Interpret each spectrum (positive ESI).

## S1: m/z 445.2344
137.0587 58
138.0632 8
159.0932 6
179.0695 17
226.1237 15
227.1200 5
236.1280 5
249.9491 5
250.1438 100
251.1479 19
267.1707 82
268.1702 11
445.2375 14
[M+H]+ of C24H32N2O6; best candidate, uncertain: JBIR-94, COc1cc(CCC(=O)NCCCCNC(=O)CCc2ccc(O)c(OC)c2)ccc1O. Likely class: Phenols. Retention 3.7 min.
Ranked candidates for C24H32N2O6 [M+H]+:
- JBIR-94, COc1cc(CCC(=O)NCCCCNC(=O)CCc2ccc(O)c(OC)c2)ccc1O 0.67
- other 0.33
Peaks:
- 445.2375 C24H33N2O6+ precursor
- 268.1702 C18H22NO+
- 267.1707 C14H23N2O3+
- 250.1438 C14H20NO3+
- 236.1280 C13H18NO3+
- 179.0695 C10H11O3+
- 137.0587 C8H9O2+

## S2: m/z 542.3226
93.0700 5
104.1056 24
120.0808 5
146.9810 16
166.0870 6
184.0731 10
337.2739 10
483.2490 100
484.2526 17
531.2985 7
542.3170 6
C26H50NNaO7P+; most likely C26H50NO7P as [M+Na]+. No structure assigned. Likely class: Glycerophospholipids. Retention 6.3 min.
Peaks:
- 542.3170 C26H50NNaO7P+ precursor
- 483.2490 C23H41NaO7P+
- 337.2739 C21H37O3+
- 146.9810 C2H5NaO4P+
- 120.0808 C8H10N+
- 93.0700 C7H9+

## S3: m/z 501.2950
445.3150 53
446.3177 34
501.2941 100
Tentative composition C24H47NaO7P+. Another ion of the same compound would help confirm this. Retention 6.6 min.

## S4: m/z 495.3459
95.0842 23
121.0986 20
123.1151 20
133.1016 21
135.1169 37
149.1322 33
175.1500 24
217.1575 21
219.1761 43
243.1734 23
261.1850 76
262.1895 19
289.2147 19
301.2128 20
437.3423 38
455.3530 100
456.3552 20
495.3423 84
C30H48NaO4+; most likely C30H48O4 as [M+Na]+. No structure assigned. Retention 6.9 min.
Ranked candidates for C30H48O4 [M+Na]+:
- Hederagenin, CC1(C)CCC2(C(=O)O)CCC3(C)C(=CCC4C5(C)CCC(O)C(C)(CO)C5CCC43C)C2C1 0.06
- CC1(C)CC(O)C2(C)CCC3(C)C(=CC(=O)C4C5(C)CCC(O)C(C)(CO)C5CCC43C)C2C1 0.05
- Maslinic acid, CC1(C)CCC2(C(=O)O)CCC3(C)C(=CCC4C5(C)CC(O)C(O)C(C)(C)C5CCC43C)C2C1 0.04
- Corosolic acid, CC1CCC2(C(=O)O)CCC3(C)C(=CCC4C5(C)CC(O)C(O)C(C)(C)C5CCC43C)C2C1C 0.03
- other 0.82
Peaks:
- 495.3423 C30H48NaO4+ precursor
- 455.3530 C30H47O3+
- 437.3423 C30H45O2+
- 301.2128 C18H30NaO2+
- 261.1850 C17H25O2+
- 243.1734 C17H23O+
- 217.1575 C15H21O+
- 149.1322 C11H17+
- 135.1169 C10H15+
- 133.1016 C10H13+

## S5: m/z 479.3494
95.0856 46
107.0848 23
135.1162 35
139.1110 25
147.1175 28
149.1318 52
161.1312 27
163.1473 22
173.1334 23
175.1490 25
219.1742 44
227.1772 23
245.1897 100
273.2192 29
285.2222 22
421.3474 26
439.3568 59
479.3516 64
Fragments with one fitting formula: 163.1473 C12H19+, 149.1318 C11H17+, 135.1162 C10H15+, 107.0848 C8H11+, 95.0856 C7H11+. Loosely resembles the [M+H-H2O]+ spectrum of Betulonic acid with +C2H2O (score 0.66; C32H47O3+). Retention 7.5 min.

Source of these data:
Source: Mus musculus
MS platform: maXis
Preparation in this study: Extraction with 50% MeOH containing sulfamethazine, resuspended in 50% MeOH; C18 reversed-phase UHPLC, Bruker maXis Impact, positive mode LC-MS/MS.
Latitude and longitude as deposited: 34.15 N, 118.14 W
Extract: 50% methanol
Genotype: ChAT-Cre
Material: fecal pellet
Time: post-injection day 9
Method: C18 UHPLC maXis positive
Treatment: control (no stimulation)
Title: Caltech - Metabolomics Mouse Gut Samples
Tags: mouse, fecal, cecum
Repository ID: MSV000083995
